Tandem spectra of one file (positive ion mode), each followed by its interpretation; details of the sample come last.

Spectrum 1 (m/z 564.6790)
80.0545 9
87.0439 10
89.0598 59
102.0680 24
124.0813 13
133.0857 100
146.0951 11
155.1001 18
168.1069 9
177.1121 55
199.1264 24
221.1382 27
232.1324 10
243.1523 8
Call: Fragments with one fitting formula: 89.0598 C4H9O2+, 87.0439 C4H7O2+. Possible markers: 89.0598 (polyethylene glycol unit). No confident formula. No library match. Elutes at 3.9 min.

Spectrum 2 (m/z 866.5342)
89.0617 10
133.0860 18
173.0968 7 C12H13O+
177.1101 9
185.1345 8
215.1285 84 C11H19O4+
216.1294 12
259.1555 18
303.1837 8
347.2106 12
391.2302 8
849.4957 8
864.4081 8
866.5339 100 precursor
Call: C39H80NO19+; most likely C39H76O19 as [M+NH4]+. No structure assigned. A better scan would help confirm this. Elutes at 4.1 min.
Ranked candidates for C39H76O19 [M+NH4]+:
O=C(O)CCCCCCCC(=O)OCCOCCOCCOCCOCCOCCOCCOCCOCCOCCOCCOCCOCCOCCOCCO (in silico) (0.17)
none of these (0.83)

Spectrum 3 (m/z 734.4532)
89.0594 6 C4H9O2+
133.0853 7
177.1116 4
197.1205 3
215.1274 49 C11H19O4+
216.1310 7
241.1431 3 C13H21O4+
259.1534 14 C13H23O5+
303.1809 6 C15H27O6+
347.2083 3
699.4123 6
717.4251 8 C33H65O16+ (NH3 lost)
718.4403 3
734.4534 100 precursor
Call: C33H68NO16+; most likely C33H64O16 as [M+NH4]+. No structure assigned. Elutes at 4.0 min.

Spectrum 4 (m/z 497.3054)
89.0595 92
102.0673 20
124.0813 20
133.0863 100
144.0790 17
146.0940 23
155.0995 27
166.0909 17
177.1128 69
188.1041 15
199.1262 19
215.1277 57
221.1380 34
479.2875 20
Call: Fragments with one fitting formula: 89.0595 C4H9O2+. Possible markers: 89.0595 (polyethylene glycol unit). No confident formula. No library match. Elutes at 3.8 min.

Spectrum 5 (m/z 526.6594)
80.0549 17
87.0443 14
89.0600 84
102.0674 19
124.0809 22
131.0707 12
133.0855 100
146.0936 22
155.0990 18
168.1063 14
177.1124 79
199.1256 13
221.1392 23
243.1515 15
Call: Fragments with one fitting formula: 131.0707 C6H11O3+, 89.0600 C4H9O2+, 87.0443 C4H7O2+. Possible markers: 89.0600 (polyethylene glycol unit). No confident formula. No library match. Elutes at 3.8 min.

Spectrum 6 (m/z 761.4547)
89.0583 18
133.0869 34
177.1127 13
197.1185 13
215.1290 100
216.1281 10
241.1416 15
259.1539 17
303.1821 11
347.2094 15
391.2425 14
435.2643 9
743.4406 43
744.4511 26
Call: Ion formula C35H69O17+; adduct and structure open. A better scan would help confirm this. Elutes at 4.0 min.

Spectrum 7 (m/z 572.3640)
89.0594 76 C4H9O2+
102.0665 31
124.0812 38
133.0852 100
144.0761 21
146.0948 28
166.0890 29
177.1116 71
188.1030 32
221.1391 55 C10H21O5+
229.1431 77 C12H21O4+
243.1518 34
555.3361 33 C26H51O12+ (NH3 lost)
572.3673 58 precursor
Call: Tentative composition C26H54NO12+. A better scan would help confirm this. Elutes at 4.1 min.

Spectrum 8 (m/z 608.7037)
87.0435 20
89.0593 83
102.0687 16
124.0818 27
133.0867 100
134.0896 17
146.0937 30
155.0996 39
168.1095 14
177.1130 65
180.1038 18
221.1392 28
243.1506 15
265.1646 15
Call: Fragments with one fitting formula: 89.0593 C4H9O2+. Possible markers: 89.0593 (polyethylene glycol unit). No confident formula. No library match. Elutes at 4.0 min.

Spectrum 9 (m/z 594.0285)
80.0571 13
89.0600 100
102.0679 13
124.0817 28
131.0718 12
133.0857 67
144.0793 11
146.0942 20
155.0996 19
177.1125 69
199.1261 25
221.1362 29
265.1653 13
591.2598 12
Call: Fragments with one fitting formula: 89.0600 C4H9O2+. Possible markers: 89.0600 (polyethylene glycol unit). No confident formula. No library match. Elutes at 3.9 min.

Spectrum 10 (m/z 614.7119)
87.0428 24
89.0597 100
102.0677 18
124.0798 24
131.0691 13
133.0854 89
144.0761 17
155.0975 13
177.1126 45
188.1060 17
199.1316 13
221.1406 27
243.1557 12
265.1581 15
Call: Fragments with one fitting formula: 89.0597 C4H9O2+. Possible markers: 89.0597 (polyethylene glycol unit). No confident formula. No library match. Elutes at 4.0 min.

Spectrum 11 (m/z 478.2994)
89.0589 10
102.0672 3
124.0829 2
133.0856 3
166.0911 3
175.0949 2
177.1092 4
380.3314 65 C27H42N+ (H2O4S lost)
381.3351 15
382.3487 2
398.3432 22
399.3462 8
400.3479 2
478.2983 100 precursor
Call: Tentative composition C27H44NO4S+. Elutes at 3.9 min.

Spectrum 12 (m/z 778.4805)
89.0607 13 C4H9O2+
97.1013 7 C7H13+
125.0966 10 C8H13O+
129.0682 7
133.0881 12
177.1136 11
215.1281 100 C11H19O4+
259.1528 13
276.1586 9 C16H22NO3+
309.1929 9
347.2119 7
407.2928 8
679.4171 8
778.4833 81 precursor
Call: C35H72NO17+; most likely C35H68O17 as [M+NH4]+. No structure assigned. A better scan would help confirm this. Elutes at 4.0 min.
Ranked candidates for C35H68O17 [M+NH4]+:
O=C(O)CCCCCCCC(=O)OCCOCCOCCOCCOCCOCCOCCOCCOCCOCCOCCOCCOCCO (in silico) (0.19)
none of these (0.81)

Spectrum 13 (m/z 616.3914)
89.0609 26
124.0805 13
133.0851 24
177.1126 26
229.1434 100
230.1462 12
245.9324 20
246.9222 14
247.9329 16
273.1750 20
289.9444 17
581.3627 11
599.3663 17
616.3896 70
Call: Tentative composition C28H58NO13+. A better scan would help confirm this. Elutes at 4.1 min.

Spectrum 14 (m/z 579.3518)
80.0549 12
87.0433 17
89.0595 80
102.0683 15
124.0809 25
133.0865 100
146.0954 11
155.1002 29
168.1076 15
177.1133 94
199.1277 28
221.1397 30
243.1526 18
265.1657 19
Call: Tentative composition C32H51O9+. A better scan would help confirm this. Elutes at 3.9 min.

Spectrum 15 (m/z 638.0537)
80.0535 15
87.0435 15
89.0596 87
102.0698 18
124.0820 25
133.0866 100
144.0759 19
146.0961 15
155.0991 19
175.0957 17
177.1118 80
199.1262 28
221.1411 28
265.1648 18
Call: Fragments with one fitting formula: 146.0961 C10H12N+, 89.0596 C4H9O2+. Possible markers: 89.0596 (polyethylene glycol unit). No confident formula. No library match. Elutes at 4.0 min.

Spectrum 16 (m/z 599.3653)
80.0547 19
89.0590 67 C4H9O2+
102.0694 19
117.0928 18
124.0836 17
133.0863 100
144.0791 16
146.0949 18
177.1095 37
199.1267 24
221.1396 18
229.1435 66 C12H21O4+
265.1646 18 C12H25O6+
297.1513 22
Call: Tentative composition C28H55O13+. A better scan would help confirm this. Elutes at 4.1 min.
Ranked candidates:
HO-PEG14-OH, OCCOCCOCCOCCOCCOCCOCCOCCOCCOCCOCCOCCOCCOCCO as [M+H-2H2O]+ (0.23)
CCCCCC(=O)OCCOCCOCCOCCOCCOCCOCCOCCOCCOCCC(=O)OC as [M+H]+ (0.05)
CCCCCC(=O)OCCOCCOCCOCCOCCOCCOCCOCCOCCOCCOC(C)=O as [M+H]+ (0.03)
none of these (0.69)

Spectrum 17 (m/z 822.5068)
87.0437 12 C4H7O2+
89.0550 11
215.1288 98 C11H19O4+
241.1468 13 C16H19NO+•
259.1573 33 C16H21NO2+•
285.1729 18 C18H23NO2+•
303.1804 25 C15H27O6+
304.1887 9
475.2433 9
706.4454 9
775.5515 10
803.6526 9
820.3417 10
822.5070 100 precursor
Call: Ion formula C37H76NO18+; adduct and structure open. A better scan would help confirm this. Elutes at 4.1 min.

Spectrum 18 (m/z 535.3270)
80.0535 21
87.0439 17 C4H7O2+
89.0594 98
102.0673 29
124.0818 30
133.0866 100
146.0957 25
155.0997 41
166.0900 11
168.1070 15
177.1127 82
199.1259 29
221.1398 29
533.2557 12
Call: Tentative composition C30H47O8+. A better scan would help confirm this. Elutes at 3.8 min.

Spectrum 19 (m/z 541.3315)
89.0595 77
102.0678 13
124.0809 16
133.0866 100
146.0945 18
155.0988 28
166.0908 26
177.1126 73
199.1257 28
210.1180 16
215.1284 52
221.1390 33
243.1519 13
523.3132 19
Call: Fragments with one fitting formula: 89.0595 C4H9O2+. Possible markers: 89.0595 (polyethylene glycol unit). No confident formula. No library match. Elutes at 3.8 min.

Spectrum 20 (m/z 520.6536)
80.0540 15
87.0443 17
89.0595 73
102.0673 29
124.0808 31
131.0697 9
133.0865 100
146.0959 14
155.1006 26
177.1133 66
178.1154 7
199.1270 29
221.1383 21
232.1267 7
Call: Fragments with one fitting formula: 89.0595 C4H9O2+, 87.0443 C4H7O2+. Possible markers: 89.0595 (polyethylene glycol unit). No confident formula. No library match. Elutes at 3.8 min.

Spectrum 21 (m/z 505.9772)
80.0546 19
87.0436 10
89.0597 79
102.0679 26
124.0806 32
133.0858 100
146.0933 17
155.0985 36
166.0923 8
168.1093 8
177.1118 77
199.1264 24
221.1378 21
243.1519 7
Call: Fragments with one fitting formula: 89.0597 C4H9O2+, 87.0436 C4H7O2+. Possible markers: 89.0597 (polyethylene glycol unit). No confident formula. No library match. Elutes at 3.8 min.

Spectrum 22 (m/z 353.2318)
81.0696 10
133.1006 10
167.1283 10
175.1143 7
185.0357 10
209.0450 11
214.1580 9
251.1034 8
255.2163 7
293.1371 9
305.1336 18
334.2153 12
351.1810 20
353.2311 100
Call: Tentative composition C20H33O5+. A better scan would help confirm this. Elutes at 4.2 min.

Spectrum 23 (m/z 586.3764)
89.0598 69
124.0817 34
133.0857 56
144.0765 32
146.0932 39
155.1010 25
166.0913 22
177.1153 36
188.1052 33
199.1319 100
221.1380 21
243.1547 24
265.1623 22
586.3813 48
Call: Fragments with one fitting formula: 144.0765 C5H10N3O2+, 89.0598 C4H9O2+. Possible markers: 89.0598 (polyethylene glycol unit). No confident formula. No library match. Elutes at 4.1 min.

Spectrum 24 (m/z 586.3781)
87.0439 17 C4H7O2+
89.0598 96 C4H9O2+
117.0906 14 C6H13O2+
124.0809 23
133.0867 67
155.0987 30
177.1120 87
188.1036 16
199.1323 100 C11H19O3+
200.1425 21 C14H18N+
210.1164 20
221.1391 34 C10H21O5+
551.3472 16
586.3763 35 precursor
Call: Tentative composition C27H56NO12+. A better scan would help confirm this. Elutes at 4.1 min.

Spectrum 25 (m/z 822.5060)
87.0444 4 C4H7O2+
89.0597 6 C4H9O2+
133.0850 9
177.1133 12
215.1285 65 C11H19O4+
241.1445 7 C13H21O4+
259.1543 7 C13H23O5+
285.1686 5
303.1759 7
624.9854 4
706.6646 5
805.4868 8
820.4939 4
822.5040 100 precursor
Call: C37H76NO18+; most likely C37H72O18 as [M+NH4]+. No structure assigned. Elutes at 4.0 min.
Ranked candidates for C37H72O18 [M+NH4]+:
O=C(O)CCCCCCCC(=O)OCCOCCOCCOCCOCCOCCOCCOCCOCCOCCOCCOCCOCCOCCO (in silico) (0.19)
none of these (0.81)

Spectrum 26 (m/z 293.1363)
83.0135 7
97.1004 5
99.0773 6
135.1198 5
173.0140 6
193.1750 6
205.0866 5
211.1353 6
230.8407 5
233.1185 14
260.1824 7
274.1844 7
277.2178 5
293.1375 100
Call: Tentative composition C14H22NaO5+. Elutes at 4.2 min.

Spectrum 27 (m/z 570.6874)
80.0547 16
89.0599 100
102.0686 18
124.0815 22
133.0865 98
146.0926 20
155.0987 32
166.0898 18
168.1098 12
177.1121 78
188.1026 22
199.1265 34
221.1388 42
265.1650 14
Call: Fragments with one fitting formula: 146.0926 C5H12N3O2+, 89.0599 C4H9O2+. Possible markers: 89.0599 (polyethylene glycol unit). No confident formula. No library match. Elutes at 3.9 min.

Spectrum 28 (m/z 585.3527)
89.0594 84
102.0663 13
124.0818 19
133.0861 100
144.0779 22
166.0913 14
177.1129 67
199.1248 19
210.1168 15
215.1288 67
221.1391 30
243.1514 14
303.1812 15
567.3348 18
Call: Fragments with one fitting formula: 102.0663 C3H8N3O+, 89.0594 C4H9O2+. Possible markers: 89.0594 (polyethylene glycol unit). No confident formula. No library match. Elutes at 3.9 min.

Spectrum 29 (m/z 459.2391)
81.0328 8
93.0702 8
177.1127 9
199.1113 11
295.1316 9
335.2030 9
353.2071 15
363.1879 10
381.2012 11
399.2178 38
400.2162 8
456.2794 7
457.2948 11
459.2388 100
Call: Tentative composition C26H35O7+. A better scan would help confirm this. Elutes at 4.0 min.

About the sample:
Species: Homo sapiens
MS platform: maXis impact HD
Preparation in this study: Fecal swabs extracted with 90% ethanol, sonicated, dried and resuspended. Reverse-phase UHPLC (Kinetex C18) with a Bruker maXis Impact HD qTOF, positive ESI, data-dependent MS/MS, 13 min gradient.
Extract: 90% ethanol-water
Material: stool (fecal swab)
Method: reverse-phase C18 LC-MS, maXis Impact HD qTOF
Data set: American Gut Phase 1 - Metabolomics
Keywords: human, stool, fecal, metabolome
